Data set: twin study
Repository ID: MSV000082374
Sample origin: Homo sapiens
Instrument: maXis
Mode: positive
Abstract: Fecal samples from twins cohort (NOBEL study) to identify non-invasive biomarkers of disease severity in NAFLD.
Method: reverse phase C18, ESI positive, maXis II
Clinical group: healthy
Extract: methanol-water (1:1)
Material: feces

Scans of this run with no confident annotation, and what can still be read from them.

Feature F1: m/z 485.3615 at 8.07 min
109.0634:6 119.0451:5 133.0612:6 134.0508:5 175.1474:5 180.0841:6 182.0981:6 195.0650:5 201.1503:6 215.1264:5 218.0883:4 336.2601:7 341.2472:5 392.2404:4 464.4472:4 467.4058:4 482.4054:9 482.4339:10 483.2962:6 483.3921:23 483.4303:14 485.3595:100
Best ion formula, uncertain: C29H50NaO4+. Another ion of the same compound would help confirm this.

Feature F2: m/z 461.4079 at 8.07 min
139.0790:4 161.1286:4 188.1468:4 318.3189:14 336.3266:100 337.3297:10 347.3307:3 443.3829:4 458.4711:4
Formula candidates: C29H53N2O2+ (score 0.10, explains 30%).

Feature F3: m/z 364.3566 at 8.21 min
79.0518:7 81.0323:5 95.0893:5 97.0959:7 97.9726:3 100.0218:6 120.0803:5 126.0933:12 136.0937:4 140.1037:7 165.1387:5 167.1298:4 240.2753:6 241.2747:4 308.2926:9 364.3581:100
Mass differences fit C4H8 to 308.2926. Fragments with one fitting formula: 120.0803 C8H10N+.

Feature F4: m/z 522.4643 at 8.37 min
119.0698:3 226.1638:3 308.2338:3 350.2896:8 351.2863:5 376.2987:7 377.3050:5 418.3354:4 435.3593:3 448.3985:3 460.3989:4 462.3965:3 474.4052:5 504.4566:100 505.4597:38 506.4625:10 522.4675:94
Best ion formula, uncertain: C36H60NO+. A better scan would help confirm this.
Peak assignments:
  522.4675 precursor
  504.4566 C36H58N+
  474.4052 C34H52N+

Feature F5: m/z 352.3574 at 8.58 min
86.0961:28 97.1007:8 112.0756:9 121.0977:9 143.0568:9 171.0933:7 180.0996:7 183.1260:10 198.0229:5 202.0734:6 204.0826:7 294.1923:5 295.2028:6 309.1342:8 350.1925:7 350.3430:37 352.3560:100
Best ion formula, uncertain: C23H46NO+.

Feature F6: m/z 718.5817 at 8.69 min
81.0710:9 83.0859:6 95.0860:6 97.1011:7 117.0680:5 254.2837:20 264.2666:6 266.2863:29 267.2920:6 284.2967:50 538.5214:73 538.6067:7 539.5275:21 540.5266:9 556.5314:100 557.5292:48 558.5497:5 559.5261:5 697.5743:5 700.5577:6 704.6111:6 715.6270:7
A weak lead: HexCer 34:0;O3, C40H79NO9, [M+H]+.

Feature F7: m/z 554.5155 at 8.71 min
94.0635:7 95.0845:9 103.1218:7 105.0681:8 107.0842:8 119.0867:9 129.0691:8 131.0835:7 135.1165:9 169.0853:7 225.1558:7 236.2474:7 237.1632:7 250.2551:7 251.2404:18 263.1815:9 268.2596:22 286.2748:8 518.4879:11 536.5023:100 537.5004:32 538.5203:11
Best ion formula, uncertain: C34H68NO4+.
Peak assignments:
  536.5023 C34H66NO3+
  518.4879 C34H64NO2+
  286.2748 C17H36NO2+
  169.0853 C9H13O3+
  135.1165 C10H15+
  129.0691 C10H9+
  107.0842 C8H11+
  95.0845 C7H11+
  94.0635 C6H8N+

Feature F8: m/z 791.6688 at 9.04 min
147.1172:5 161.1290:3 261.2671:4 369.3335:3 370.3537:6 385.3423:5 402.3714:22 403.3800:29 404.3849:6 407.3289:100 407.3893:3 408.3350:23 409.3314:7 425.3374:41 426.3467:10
Ion formula C54H88NaO2+; adduct and structure open. A better scan would help confirm this.
Peak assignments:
  147.1172 C11H15+

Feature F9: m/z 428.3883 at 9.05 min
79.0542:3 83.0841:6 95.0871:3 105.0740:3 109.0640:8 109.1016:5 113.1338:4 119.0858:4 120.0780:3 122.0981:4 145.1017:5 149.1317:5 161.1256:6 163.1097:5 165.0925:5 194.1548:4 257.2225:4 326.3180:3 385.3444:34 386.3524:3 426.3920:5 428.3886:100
Best ion formula, uncertain: C29H50NO+.
Peak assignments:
  428.3886 precursor
  385.3444 C27H45O+
  149.1317 C11H17+
  145.1017 C11H13+
  119.0858 C9H11+
  109.1016 C8H13+
  109.0640 C7H9O+
  83.0841 C6H11+
  79.0542 C6H7+
Ranked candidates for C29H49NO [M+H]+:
  CC(=O)NC1CCC2(C)C(=CCC3C2CCC2(C)C(C(C)CCCC(C)C)CCC32)C1 (0.10)
  CC(=CCCC(C)C1CCC2(C)C3=C(CCC12N)C1(C)CCCC(C)(C)C1CC3)CO (0.04)
  other (0.86)

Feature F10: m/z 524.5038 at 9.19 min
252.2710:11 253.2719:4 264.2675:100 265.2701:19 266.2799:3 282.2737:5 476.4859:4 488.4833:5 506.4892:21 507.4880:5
A weak lead: Cer 33:1;O2, C33H65NO3, [M+H]+.
Peak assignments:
  506.4892 C33H64NO2+
  488.4833 C33H62NO+
  264.2675 C18H34N+

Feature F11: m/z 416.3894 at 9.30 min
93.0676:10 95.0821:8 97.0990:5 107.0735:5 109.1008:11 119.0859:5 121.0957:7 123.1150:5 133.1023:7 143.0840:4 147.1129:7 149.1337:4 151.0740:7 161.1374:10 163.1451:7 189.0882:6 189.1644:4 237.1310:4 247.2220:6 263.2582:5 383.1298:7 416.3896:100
Best ion formula, uncertain: C28H50NO+.

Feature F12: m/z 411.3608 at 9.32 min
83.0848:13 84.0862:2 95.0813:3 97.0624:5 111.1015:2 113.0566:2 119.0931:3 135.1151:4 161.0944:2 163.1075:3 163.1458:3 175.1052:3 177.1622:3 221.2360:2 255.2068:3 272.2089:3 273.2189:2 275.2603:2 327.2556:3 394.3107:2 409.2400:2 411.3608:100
Best ion formula, uncertain: C29H47O+.

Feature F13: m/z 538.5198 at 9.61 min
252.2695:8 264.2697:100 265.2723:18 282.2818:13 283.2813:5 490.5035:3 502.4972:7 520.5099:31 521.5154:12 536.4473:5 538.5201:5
Ion formula C34H68NO3+; adduct and structure open. A better scan would help confirm this.

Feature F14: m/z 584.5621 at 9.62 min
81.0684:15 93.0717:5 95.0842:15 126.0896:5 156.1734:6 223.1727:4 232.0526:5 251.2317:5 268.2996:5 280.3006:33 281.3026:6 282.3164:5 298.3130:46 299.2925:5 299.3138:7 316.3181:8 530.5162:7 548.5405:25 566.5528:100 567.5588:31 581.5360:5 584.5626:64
Ion formula C36H74NO4+; adduct and structure open.

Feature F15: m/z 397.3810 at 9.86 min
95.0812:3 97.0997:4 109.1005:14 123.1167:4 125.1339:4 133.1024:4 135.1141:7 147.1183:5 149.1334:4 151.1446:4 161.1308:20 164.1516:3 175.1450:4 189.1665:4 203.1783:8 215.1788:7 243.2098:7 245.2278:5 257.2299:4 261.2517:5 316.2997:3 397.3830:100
Best ion formula, uncertain: C29H49+.

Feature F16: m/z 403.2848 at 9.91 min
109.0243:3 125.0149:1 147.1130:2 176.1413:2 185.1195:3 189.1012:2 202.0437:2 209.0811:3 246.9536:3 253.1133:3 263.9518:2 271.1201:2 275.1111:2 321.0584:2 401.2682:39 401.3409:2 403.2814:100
Best ion formula, uncertain: C23H40NaO4+. A better scan would help confirm this.
